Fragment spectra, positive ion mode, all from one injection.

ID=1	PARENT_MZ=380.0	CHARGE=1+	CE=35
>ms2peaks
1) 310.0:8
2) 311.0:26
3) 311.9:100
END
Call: Likely inorganic or metal-containing ion. This scan alone may not settle the call. (p = 0.78). Observed at 2144 s.

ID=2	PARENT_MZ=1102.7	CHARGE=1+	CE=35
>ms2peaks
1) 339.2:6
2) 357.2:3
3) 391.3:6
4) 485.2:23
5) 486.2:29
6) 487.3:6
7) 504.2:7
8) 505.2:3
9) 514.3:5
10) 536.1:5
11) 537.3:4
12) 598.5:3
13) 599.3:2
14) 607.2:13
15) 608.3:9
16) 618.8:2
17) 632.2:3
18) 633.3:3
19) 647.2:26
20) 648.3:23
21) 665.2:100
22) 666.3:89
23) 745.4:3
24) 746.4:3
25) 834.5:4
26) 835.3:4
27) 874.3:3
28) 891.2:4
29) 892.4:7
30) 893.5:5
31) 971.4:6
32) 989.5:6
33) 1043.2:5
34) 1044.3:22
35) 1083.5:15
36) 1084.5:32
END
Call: Ion formula probably C60H93N8O11+. The selected precursor is its M+1 isotope peak. (p = 0.85). Observed at 2145 s.

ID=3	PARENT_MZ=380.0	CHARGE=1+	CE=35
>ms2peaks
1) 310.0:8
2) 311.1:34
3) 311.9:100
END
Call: Likely inorganic or metal-containing ion. This scan alone may not settle the call. (p = 0.78). Observed at 2146 s.

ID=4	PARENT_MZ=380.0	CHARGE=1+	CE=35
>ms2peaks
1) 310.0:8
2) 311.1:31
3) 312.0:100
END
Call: Likely inorganic or metal-containing ion. This scan alone may not settle the call. (p = 0.78). Observed at 2148 s.

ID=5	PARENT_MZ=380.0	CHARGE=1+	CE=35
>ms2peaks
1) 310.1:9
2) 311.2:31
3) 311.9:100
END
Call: Likely inorganic or metal-containing ion. This scan alone may not settle the call. (p = 0.78). Observed at 2150 s.

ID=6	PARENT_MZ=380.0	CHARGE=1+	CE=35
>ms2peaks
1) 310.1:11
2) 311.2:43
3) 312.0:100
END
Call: Likely inorganic or metal-containing ion. This scan alone may not settle the call. (p = 0.78). Observed at 2152 s.

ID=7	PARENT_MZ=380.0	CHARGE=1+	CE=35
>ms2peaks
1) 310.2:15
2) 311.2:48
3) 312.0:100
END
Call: Likely inorganic or metal-containing ion. This scan alone may not settle the call. (p = 0.78). Observed at 2153 s.

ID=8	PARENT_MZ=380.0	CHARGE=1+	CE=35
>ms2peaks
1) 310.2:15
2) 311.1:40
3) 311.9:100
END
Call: Likely inorganic or metal-containing ion. This scan alone may not settle the call. (p = 0.78). Observed at 2155 s.

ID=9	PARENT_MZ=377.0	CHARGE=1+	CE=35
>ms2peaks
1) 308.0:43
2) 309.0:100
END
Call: Likely inorganic or metal-containing ion. This scan alone may not settle the call. (p = 0.78). Observed at 2156 s.

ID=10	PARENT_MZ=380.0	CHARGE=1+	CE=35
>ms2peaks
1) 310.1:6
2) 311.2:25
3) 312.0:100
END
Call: Likely inorganic or metal-containing ion. (p = 0.80). Observed at 2157 s.

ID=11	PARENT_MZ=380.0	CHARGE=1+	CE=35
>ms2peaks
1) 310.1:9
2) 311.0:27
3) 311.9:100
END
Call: Likely inorganic or metal-containing ion. This scan alone may not settle the call. (p = 0.78). Observed at 2163 s.

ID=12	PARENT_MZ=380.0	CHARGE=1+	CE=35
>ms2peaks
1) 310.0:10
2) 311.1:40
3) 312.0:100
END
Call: Likely inorganic or metal-containing ion. This scan alone may not settle the call. (p = 0.78). Observed at 2167 s.

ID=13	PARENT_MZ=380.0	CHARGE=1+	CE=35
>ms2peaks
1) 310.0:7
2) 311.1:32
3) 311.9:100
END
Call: Likely inorganic or metal-containing ion. This scan alone may not settle the call. (p = 0.78). Observed at 2168 s.

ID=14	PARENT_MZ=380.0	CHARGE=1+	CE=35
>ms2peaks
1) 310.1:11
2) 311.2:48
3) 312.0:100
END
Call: Likely inorganic or metal-containing ion. This scan alone may not settle the call. (p = 0.78). Observed at 2229 s.

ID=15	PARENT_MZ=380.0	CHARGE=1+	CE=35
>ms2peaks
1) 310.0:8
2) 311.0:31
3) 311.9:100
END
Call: Likely inorganic or metal-containing ion. (p = 0.80). Observed at 2230 s.

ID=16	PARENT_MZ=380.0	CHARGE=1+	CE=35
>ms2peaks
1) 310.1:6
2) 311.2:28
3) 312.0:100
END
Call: Likely inorganic or metal-containing ion. This scan alone may not settle the call. (p = 0.78). Observed at 2232 s.

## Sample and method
Source given for the study: Spinacia oleracea
Instrument: LTQ-FT (Thermo Fisher Scientific)
Sample: cultivar: Nihon; tissue: leaf; treatment: UV cut film; organism: Spinacia oleracea
